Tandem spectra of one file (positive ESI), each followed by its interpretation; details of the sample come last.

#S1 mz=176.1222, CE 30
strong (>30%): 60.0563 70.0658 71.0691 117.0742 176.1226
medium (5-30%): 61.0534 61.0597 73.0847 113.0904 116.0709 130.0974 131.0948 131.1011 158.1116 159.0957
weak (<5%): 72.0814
Ion formula C6H15N4O2+; adduct and structure open. The selected precursor is its M+1 isotope peak.

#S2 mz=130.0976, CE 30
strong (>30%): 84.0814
Ion formula C5H12N3O+; adduct and structure open. Possibly formed in the source.

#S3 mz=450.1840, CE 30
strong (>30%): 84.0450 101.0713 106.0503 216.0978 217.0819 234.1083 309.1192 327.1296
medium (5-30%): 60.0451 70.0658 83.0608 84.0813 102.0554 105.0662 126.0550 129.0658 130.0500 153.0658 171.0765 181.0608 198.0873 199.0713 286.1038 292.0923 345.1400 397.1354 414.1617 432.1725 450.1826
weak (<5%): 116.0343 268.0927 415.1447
Neutral losses: H2O to 432.1725. Small ions: 171.0765 C7H11N2O3+, 153.0658 C7H9N2O2+, 130.0500 C5H8NO3+, 129.0658 C5H9N2O2+, 126.0550 C6H8NO2+, 106.0503 C3H8NO3+, 105.0662 C3H9N2O2+, 102.0554 C4H8NO2+, 101.0713 C4H9N2O+, 84.0813 C5H10N+, 83.0608 C4H7N2+.

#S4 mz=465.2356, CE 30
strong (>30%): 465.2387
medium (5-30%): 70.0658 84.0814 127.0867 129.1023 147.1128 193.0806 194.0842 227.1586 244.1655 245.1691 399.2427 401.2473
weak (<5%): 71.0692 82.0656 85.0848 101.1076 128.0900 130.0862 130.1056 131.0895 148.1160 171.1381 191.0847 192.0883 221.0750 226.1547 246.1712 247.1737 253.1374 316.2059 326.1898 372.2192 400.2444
Small ions: 147.1128 C6H15N2O2+, 130.0862 C6H12NO2+, 129.1023 C6H13N2O+, 127.0867 C6H11N2O+, 101.1076 C5H13N2+, 82.0656 C5H8N+.

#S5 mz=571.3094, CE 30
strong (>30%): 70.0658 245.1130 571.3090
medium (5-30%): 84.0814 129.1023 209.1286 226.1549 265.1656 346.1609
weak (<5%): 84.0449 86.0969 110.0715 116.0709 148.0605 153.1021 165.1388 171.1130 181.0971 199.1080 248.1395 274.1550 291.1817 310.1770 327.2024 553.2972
Small ions: 171.1130 C8H15N2O2+, 129.1023 C6H13N2O+, 110.0715 C5H8N3+, 86.0969 C5H12N+, 84.0449 C4H6NO+.

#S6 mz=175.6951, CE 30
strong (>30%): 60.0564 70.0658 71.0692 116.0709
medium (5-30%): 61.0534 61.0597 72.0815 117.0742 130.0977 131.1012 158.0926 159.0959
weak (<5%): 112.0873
No confident match or formula.

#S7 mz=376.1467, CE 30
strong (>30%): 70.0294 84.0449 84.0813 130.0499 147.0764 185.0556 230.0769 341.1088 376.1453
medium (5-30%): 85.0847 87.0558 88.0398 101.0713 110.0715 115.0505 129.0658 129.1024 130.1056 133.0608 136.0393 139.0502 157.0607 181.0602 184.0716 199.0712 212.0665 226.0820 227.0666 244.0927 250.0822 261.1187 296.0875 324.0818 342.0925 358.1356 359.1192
Tentatively Asp-Asn-Gln, NC(=O)CCC(NC(=O)C(CC(N)=O)NC(=O)C(N)CC(=O)O)C(=O)O or a related isomer (C13H21N5O8, [M+H]+).
Peak assignments: 70.0294: C3H4NO+; 84.0449: C4H6NO+; 84.0813: C5H10N+; 87.0558: C3H7N2O+; 88.0398: C3H6NO2+; 101.0713: C4H9N2O+; 110.0715: C5H8N3+; 115.0505: C4H7N2O2+; 129.0658: C5H9N2O2+; 129.1024: C6H13N2O+; 130.0499: C5H8NO3+; 133.0608: C4H9N2O3+; 136.0393: C7H6NO2+; 139.0502: C6H7N2O2+; 147.0764: C5H11N2O3+; 157.0607: C6H9N2O3+; 181.0602: C8H9N2O3+ loss of C5H13N3O5; 184.0716: C7H10N3O3+ loss of C6H12N2O5; 185.0556: C7H9N2O4+ loss of C6H13N3O4; 199.0712: C8H11N2O4+ loss of C5H11N3O4; 212.0665: C8H10N3O4+ loss of C5H12N2O4; 226.0820: C9H12N3O4+ loss of C4H10N2O4; 227.0666: C9H11N2O5+ loss of C4H11N3O3; 230.0769: C8H12N3O5+ loss of C5H10N2O3; 244.0927: C9H14N3O5+ loss of C4H8N2O3; 250.0822: C11H12N3O4+ loss of C2H10N2O4; 261.1187: C9H17N4O5+ loss of C4H5NO3; 296.0875: C12H14N3O6+ loss of CH8N2O2; 341.1088: C13H17N4O7+ loss of H2O + NH3; 358.1356: C13H20N5O7+ loss of H2O; 359.1192: C13H19N4O8+ loss of NH3; 376.1453: precursor
Structure candidates for C13H21N5O8 [M+H]+, most likely first: Asp-Asn-Gln, NC(=O)CCC(NC(=O)C(CC(N)=O)NC(=O)C(N)CC(=O)O)C(=O)O (0.32); something else (0.68)

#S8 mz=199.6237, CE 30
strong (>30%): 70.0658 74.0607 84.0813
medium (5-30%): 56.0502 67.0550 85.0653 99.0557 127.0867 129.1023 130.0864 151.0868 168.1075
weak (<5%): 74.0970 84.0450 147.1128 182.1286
No confident match or formula.

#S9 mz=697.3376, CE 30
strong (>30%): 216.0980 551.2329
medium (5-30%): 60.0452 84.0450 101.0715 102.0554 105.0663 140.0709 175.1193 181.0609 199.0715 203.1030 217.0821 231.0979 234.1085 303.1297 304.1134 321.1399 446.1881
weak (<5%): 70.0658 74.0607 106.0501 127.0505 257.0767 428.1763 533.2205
Ion C30H46N10NaO8+, likely [2M+Na]+ of C15H23N5O4; structure open. Another ion of the same compound would help confirm this.
Peak assignments: 60.0452: C2H6NO+; 70.0658: C4H8N+; 74.0607: C3H8NO+; 84.0450: C4H6NO+; 101.0715: C4H9N2O+; 102.0554: C4H8NO2+; 105.0663: C3H9N2O2+; 106.0501: C3H8NO3+; 127.0505: C5H7N2O2+; 140.0709: C7H10NO2+; 175.1193: C6H15N4O2+; 181.0609: C8H9N2O3+; 199.0715: C8H11N2O4+; 203.1030: C8H15N2O4+; 217.0821: C8H13N2O5+; 231.0979: C9H15N2O5+; 446.1881: C16H25N9NaO5+

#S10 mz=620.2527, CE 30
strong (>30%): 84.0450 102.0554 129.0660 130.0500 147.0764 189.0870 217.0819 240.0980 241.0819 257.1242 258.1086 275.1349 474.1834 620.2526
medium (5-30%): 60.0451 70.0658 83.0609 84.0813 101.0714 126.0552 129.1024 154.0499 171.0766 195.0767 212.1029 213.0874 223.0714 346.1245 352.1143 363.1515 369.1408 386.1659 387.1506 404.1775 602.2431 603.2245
Ion formula probably C23H38N7O13+.
Peak assignments: 60.0451: C2H6NO+; 70.0658: C4H8N+; 83.0609: C4H7N2+; 84.0450: C4H6NO+; 84.0813: C5H10N+; 101.0714: C4H9N2O+; 102.0554: C4H8NO2+; 126.0552: C6H8NO2+; 129.0660: C5H9N2O2+; 129.1024: C6H13N2O+; 130.0500: C5H8NO3+; 147.0764: C5H11N2O3+; 154.0499: C7H8NO3+; 171.0766: C7H11N2O3+; 189.0870: C7H13N2O4+; 195.0767: C9H11N2O3+; 212.1029: C9H14N3O3+; 213.0874: C9H13N2O4+; 217.0819: C8H13N2O5+; 223.0714: C10H11N2O4+; 240.0980: C10H14N3O4+; 241.0819: C10H13N2O5+; 258.1086: C10H16N3O5+; 275.1349: C10H19N4O5+; 346.1245: C13H20N3O8+; 352.1143: C15H18N3O7+; 363.1515: C13H23N4O8+; 369.1408: C15H21N4O7+; 386.1659: C14H28NO11+; 474.1834: C18H28N5O10+ loss of C5H10N2O3; 602.2431: C23H36N7O12+ loss of H2O; 603.2245: C23H35N6O13+ loss of NH3; 620.2526: precursor

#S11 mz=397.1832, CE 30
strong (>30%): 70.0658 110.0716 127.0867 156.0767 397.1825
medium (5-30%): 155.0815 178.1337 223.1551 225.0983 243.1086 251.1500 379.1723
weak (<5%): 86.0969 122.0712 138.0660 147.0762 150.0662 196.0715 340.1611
Ion C16H25N6O6+, likely [M+H]+ of C16H24N6O6; structure open.
Peak assignments: 70.0658: C4H8N+; 86.0969: C5H12N+; 110.0716: C5H8N3+; 122.0712: C6H8N3+; 127.0867: C6H11N2O+; 138.0660: C6H8N3O+; 147.0762: C5H11N2O3+; 150.0662: C7H8N3O+; 155.0815: C7H11N2O2+; 156.0767: C6H10N3O2+; 178.1337: C10H16N3+; 196.0715: C8H10N3O3+; 225.0983: C9H13N4O3+ loss of C7H12N2O3; 243.1086: C9H15N4O4+ loss of C7H10N2O2; 340.1611: C14H22N5O5+ loss of C2H3NO; 379.1723: C16H23N6O5+ loss of H2O; 397.1825: precursor
Structure candidates for C16H24N6O6 [M+H]+, most likely first: O=C(CNC(=O)C1CCCN1)NC(CO)C(=O)NC(Cc1cnc[nH]1)C(=O)O (in silico) (0.05); NCC(=O)N1CCCC1C(=O)NC(CO)C(=O)NC(Cc1cnc[nH]1)C(=O)O (in silico) (0.05); something else (0.90)

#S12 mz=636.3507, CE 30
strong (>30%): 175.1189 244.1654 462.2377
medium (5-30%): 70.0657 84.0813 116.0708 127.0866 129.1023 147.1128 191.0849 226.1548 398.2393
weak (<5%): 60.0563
Small ions: 147.1128 C6H15N2O2+, 129.1023 C6H13N2O+, 127.0866 C6H11N2O+, 116.0708 C5H10NO2+.

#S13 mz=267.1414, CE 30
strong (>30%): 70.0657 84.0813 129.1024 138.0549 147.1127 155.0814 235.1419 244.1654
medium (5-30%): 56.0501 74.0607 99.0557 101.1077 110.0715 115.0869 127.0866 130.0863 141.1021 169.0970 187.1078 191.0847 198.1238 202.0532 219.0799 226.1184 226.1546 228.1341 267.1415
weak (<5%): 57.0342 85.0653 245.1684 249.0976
Small ions: 169.0970 C8H13N2O2+, 155.0814 C7H11N2O2+, 147.1127 C6H15N2O2+, 141.1021 C7H13N2O+, 130.0863 C6H12NO2+, 129.1024 C6H13N2O+, 127.0866 C6H11N2O+, 115.0869 C5H11N2O+, 110.0715 C5H8N3+, 101.1077 C5H13N2+, 99.0557 C4H7N2O+, 84.0813 C5H10N+. Possible markers: 84.0813 (lysine or pipecolate immonium).

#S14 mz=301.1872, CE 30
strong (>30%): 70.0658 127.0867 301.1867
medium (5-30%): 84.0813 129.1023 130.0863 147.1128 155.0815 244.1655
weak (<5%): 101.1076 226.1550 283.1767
Tentatively glycylprolyllysine, NCCCCC(NC(=O)C1CCCN1C(=O)CN)C(=O)O or a related isomer (C13H24N4O4, [M+H]+). Likely class: Polypeptides.
Peak assignments: 70.0658: C4H8N+; 84.0813: C5H10N+; 101.1076: C5H13N2+; 127.0867: C6H11N2O+ loss of C7H14N2O3; 129.1023: C6H13N2O+ loss of C7H12N2O3; 130.0863: C6H12NO2+ loss of C7H13N3O2; 147.1128: C6H15N2O2+ loss of C7H10N2O2; 155.0815: C7H11N2O2+ loss of C6H14N2O2; 226.1550: C11H20N3O2+ loss of C2H5NO2; 244.1655: C11H22N3O3+ loss of C2H3NO; 283.1767: C13H23N4O3+ loss of H2O; 301.1867: precursor
Structure candidates for C13H24N4O4 [M+H]+, most likely first: glycylprolyllysine, NCCCCC(NC(=O)C1CCCN1C(=O)CN)C(=O)O (0.54); something else (0.46)

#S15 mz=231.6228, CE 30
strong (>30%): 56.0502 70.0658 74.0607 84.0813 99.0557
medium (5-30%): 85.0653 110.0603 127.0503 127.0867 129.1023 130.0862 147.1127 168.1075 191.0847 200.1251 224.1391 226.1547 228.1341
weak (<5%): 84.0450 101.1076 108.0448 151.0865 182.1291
Unknown.

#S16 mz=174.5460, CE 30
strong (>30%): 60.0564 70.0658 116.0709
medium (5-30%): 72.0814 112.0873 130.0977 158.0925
Not annotated.
